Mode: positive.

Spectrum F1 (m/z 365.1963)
major, 25-100%: 107.0856 [C8H11+], 119.0857 [C9H11+], 157.1014 [C12H13+], 159.1171 [C12H15+], 171.1171 [C13H15+ (C7H14O6 lost)], 199.1116 [C14H15O+ (C6H14O5 lost)], 213.1278 [C15H17O+ (C5H12O5 lost)], 227.1433 [C16H19O+ (C4H10O5 lost)], 269.1541 [C18H21O2+ (C2H8O4 lost)], 287.1641 [C18H23O3+ (C2H6O3 lost)], 315.1589 [C19H23O4+ (CH6O2 lost)], 333.1700 [C19H25O5+ (CH4O lost)], 347.1841, 365.1955 [C20H29O6+ (precursor)].
Result: Ion C20H29O6+, likely [M+H]+ of C20H28O6; structure open. Elutes at 8.3 min.

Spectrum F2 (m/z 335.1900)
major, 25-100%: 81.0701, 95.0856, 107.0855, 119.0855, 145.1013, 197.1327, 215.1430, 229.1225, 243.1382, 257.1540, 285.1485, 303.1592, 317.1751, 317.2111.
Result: Reads as calcium adduct ion (CaC18H31O3+). Elutes at 8.3 min.

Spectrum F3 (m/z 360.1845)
major, 25-100%: 115.0391 [C5H7O3+], 131.0855 [C10H11+], 171.0114 [C7H7O3S+ (C10H23NO2 lost)], 185.0270 [C8H9O3S+ (C9H21NO2 lost)], 199.0426 [C9H11O3S+ (C8H19NO2 lost)], 201.0915, 219.1022, 233.1176 [C14H17O3+ (C3H13NO2S lost)], 247.0961, 251.1279 [C14H19O4+ (C3H11NOS lost)], 279.1231, 283.1537 [C15H23O5+ (C2H7NS lost)], 311.1518, 360.1846 [C17H30NO5S+ (precursor)].
Result: Ion C17H30NO5S+, likely [M+NH4]+ of C17H26O5S; structure open. A better scan would help confirm this. Elutes at 8.4 min.

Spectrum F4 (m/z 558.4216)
major, 25-100%: 117.0911 [C6H13O2+], 175.1331 [C9H19O3+]. minor, 0-25%: 87.0443 [C4H7O2+], 99.0807 [C6H11O+], 101.0962 [C6H13O+], 115.0755 [C6H11O2+], 124.0757, 131.0704 [C6H11O3+], 164.1072, 233.1750 [C12H25O4+], 251.1855, 291.2166, 447.3480, 541.3952.
Result: Tentatively PPG (9), CC(O)COC(C)COC(C)COC(C)COC(C)COC(C)COC(C)COC(C)COC(C)CO (C27H56O10, [M+NH4]+). Likely class: Organooxygen compounds. Elutes at 8.5 min.
Candidates for C27H56O10 [M+NH4]+, with the chance of each: PPG (9), CC(O)COC(C)COC(C)COC(C)COC(C)COC(C)COC(C)COC(C)COC(C)CO, p=0.66; other, p=0.34

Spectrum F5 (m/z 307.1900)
major, 25-100%: 129.0184 [C5H5O4+ (C13H22 lost)], 130.0217, 131.0227, 187.0864. minor, 0-25%: 119.0857 [C9H11+ (C9H16O4 lost)], 185.0811 [C9H13O4+ (C9H14 lost)], 186.0845, 211.1484 [C16H19+ (C2H8O4 lost)], 215.1074, 229.1588 [C16H21O+ (C2H6O3 lost)], 257.1539 [C17H21O2+ (CH6O2 lost)], 289.1792 [C18H25O3+ (H2O lost)], 290.1472, 307.1897 [C18H27O4+ (precursor)].
Result: Composition C18H27O4+; not identified further. A better scan would help confirm this. Elutes at 8.5 min.

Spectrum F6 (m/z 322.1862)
major, 25-100%: 129.0183 [C5H5O4+ (C9H23NO3 lost)], 185.0809. minor, 0-25%: 111.0077, 139.0026, 147.0289, 157.0133 [C6H5O5+ (C8H23NO2 lost)], 203.0914 [C9H15O5+ (C5H13NO2 lost)], 213.0759, 231.0865, 259.1540 [C13H23O5+ (CH5NO2 lost)].
Result: Tentatively 1,3-Dibutyl citrate, CCCCOC(=O)CC(O)(CC(=O)OCCCC)C(=O)O or a related isomer (C14H24O7, [M+NH4]+). Likely class: Carboxylic acids and derivatives. Elutes at 8.6 min.
Candidates for C14H24O7 [M+NH4]+, with the chance of each: 1,3-Dibutyl citrate, CCCCOC(=O)CC(O)(CC(=O)OCCCC)C(=O)O, p=0.28; 5-butoxy-3-butoxycarbonyl-3-hydroxy-5-oxopentanoic acid, CCCCOC(=O)CC(O)(CC(=O)O)C(=O)OCCCC, p=0.09; other, p=0.63

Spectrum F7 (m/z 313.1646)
major, 25-100%: 95.0856 [C7H11+], 107.0858 [C8H11+], 111.0442 [C6H7O2+], 119.0855 [C9H11+ (C7H14O6 lost)], 133.1013 [C10H13+ (C6H12O6 lost)], 155.0344 [C7H7O4+ (C9H18O2 lost)], 157.0496 [C7H9O4+ (C9H16O2 lost)], 161.0966 [C11H13O+ (C5H12O5 lost)], 175.1118 [C12H15O+ (C4H10O5 lost)], 183.0292 [C8H7O5+ (C8H18O lost)], 201.0390 [C8H9O6+ (C8H16 lost)], 203.1072 [C13H15O2+ (C3H10O4 lost)], 221.1165 [C13H17O3+ (C3H8O3 lost)], 235.1321.
Result: Ion C16H25O6+, likely [M+H]+ of C16H24O6; structure open. Elutes at 8.6 min.

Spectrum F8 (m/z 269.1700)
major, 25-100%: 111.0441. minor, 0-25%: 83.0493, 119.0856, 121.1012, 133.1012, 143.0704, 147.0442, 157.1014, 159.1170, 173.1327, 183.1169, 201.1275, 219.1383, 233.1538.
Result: Small ions: 121.1012 C9H13+, 119.0856 C9H11+, 83.0493 C5H7O+. No confident formula. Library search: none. Elutes at 8.6 min.

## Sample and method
Source given for the study: environmental samples
MS platform: Q Exactive
Preparation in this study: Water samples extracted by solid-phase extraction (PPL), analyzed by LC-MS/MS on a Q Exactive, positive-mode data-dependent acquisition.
Extract: solid-phase extraction (PPL)
Setting: coral reef, Moorea
Material: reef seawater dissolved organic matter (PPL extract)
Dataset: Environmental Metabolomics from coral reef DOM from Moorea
